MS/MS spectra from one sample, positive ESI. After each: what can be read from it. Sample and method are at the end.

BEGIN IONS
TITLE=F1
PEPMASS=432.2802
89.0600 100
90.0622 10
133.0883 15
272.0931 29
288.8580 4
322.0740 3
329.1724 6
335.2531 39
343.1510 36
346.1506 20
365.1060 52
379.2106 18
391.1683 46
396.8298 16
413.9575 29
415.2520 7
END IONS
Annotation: The ion is C18H42NO10+. This scan alone may not settle the call. Much of the strong signal is not assigned to this ion. RT 4.4 min.

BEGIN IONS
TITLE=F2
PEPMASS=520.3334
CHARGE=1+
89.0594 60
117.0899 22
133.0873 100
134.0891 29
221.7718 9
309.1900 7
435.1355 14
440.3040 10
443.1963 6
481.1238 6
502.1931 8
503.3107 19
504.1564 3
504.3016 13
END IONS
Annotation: Best ion formula, uncertain: C22H50NO12+. This scan alone may not settle the call. RT 4.4 min.

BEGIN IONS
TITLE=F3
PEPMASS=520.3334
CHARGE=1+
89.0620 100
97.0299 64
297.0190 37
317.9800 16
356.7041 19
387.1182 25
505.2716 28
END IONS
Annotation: Best ion formula, uncertain: C22H50NO12+. Much of the strong signal is not assigned to this ion. RT 4.4 min.

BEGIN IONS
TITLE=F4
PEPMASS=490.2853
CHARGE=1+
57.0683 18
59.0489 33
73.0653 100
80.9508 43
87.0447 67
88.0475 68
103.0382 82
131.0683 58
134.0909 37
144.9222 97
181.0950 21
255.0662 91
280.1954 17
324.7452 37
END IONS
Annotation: Small ions: 73.0653 C4H9O+, 59.0489 C3H7O+. RT 4.5 min.

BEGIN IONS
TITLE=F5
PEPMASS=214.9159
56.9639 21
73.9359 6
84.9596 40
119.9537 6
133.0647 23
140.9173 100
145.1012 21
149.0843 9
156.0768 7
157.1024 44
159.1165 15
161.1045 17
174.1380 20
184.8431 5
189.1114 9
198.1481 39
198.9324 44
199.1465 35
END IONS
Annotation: Reads as inorganic or metal-containing ion. This scan alone may not settle the call. RT 4.5 min.

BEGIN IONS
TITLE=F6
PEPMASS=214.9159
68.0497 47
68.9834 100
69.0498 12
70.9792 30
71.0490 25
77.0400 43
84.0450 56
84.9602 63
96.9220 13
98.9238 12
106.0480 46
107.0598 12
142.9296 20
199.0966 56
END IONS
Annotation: Reads as inorganic or metal-containing ion. This scan alone may not settle the call. RT 4.5 min.

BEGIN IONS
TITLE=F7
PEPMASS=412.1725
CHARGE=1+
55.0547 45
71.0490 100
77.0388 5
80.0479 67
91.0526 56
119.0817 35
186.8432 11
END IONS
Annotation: Small ions: 119.0817 C4H11N2O2+, 77.0388 C6H5+, 71.0490 C4H7O+, 55.0547 C4H7+. RT 4.5 min.

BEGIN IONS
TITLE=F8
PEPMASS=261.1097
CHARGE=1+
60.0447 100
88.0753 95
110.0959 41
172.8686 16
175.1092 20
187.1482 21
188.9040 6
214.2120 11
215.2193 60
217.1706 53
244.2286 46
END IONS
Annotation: Neutral losses: C3H2O3 to 175.1092. Small ions: 110.0959 C7H12N+, 88.0753 C4H10NO+, 60.0447 C2H6NO+. RT 4.6 min.

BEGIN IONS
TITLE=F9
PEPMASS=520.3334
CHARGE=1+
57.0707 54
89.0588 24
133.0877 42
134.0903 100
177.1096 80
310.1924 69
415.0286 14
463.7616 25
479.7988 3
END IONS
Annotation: Best ion formula, uncertain: C22H50NO12+. This scan alone may not settle the call. Much of the strong signal is not assigned to this ion. RT 4.6 min.

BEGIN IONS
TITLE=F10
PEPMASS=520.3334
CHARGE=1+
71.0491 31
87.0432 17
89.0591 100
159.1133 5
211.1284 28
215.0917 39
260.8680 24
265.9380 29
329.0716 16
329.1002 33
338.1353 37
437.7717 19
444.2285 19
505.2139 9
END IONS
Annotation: [M+NH4]+ of C22H46O12, probably undecaethylene glycol, OCCOCCOCCOCCOCCOCCOCCOCCOCCOCCOCCO. Much of the strong signal is not assigned to this ion. RT 4.6 min.

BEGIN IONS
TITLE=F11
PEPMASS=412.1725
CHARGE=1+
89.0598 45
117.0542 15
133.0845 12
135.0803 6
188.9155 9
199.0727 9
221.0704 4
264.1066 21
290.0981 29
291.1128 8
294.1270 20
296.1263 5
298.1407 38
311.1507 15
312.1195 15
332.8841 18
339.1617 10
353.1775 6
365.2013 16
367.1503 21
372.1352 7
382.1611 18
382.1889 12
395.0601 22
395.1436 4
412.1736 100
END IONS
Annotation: Neutral losses: CH2O to 382.1611, CH3NO to 367.1503. Small ions: 135.0803 C9H11O+, 117.0542 C5H9O3+, 89.0598 C4H9O2+. Commonly read as 89.0598 (polyethylene glycol unit), though other structures fit. RT 4.6 min.

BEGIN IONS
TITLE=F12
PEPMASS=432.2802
64.9776 41
89.0597 78 C4H9O2+
90.0732 5
107.0872 43
119.0816 12
128.0784 17
133.0858 100 C6H13O3+
158.9618 29
177.1117 37 C8H17O4+
204.1102 4
281.9377 13
335.1326 8
357.1311 5
371.1536 21
388.7830 9
390.6570 38
415.2529 8 C18H39O10+ (NH3 lost)
END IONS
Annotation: Best ion formula, uncertain: C18H42NO10+. This scan alone may not settle the call. RT 4.6 min.

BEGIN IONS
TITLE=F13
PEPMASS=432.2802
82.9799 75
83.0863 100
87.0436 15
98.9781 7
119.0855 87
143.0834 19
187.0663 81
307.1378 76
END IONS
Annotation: The ion is C18H42NO10+. This scan alone may not settle the call. Much of the strong signal is not assigned to this ion. RT 4.6 min.

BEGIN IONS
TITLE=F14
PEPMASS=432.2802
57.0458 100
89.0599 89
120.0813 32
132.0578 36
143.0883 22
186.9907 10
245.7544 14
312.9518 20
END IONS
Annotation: Best ion formula, uncertain: C18H42NO10+. This scan alone may not settle the call. Much of the strong signal is not assigned to this ion. RT 4.6 min.

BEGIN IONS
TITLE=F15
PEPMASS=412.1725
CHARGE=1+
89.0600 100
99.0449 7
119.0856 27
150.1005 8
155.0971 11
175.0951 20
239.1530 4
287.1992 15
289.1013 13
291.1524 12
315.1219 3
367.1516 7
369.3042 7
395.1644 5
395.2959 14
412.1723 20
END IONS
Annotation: Small ions: 119.0856 C9H11+, 89.0600 C4H9O2+. Commonly read as 89.0600 (polyethylene glycol unit), though other structures fit. Tentative formulas, best first: C19H30N3O3S2+ (59% of fragment height). RT 4.6 min.

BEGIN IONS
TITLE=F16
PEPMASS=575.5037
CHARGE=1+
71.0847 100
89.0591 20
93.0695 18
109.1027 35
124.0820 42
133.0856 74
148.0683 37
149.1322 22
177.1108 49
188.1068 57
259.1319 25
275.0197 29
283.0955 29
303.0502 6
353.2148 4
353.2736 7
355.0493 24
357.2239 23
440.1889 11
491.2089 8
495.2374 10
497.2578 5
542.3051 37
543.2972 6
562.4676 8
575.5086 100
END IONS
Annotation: Small ions: 149.1322 C11H17+, 133.0856 C6H13O3+, 93.0695 C7H9+. Commonly read as 133.0856 (polyethylene glycol unit), though other structures fit. RT 4.6 min.

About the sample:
Organism: Tolypocladium inflatum
Mass spectrometer: 6545 Q-TOF LC/MS
Preparation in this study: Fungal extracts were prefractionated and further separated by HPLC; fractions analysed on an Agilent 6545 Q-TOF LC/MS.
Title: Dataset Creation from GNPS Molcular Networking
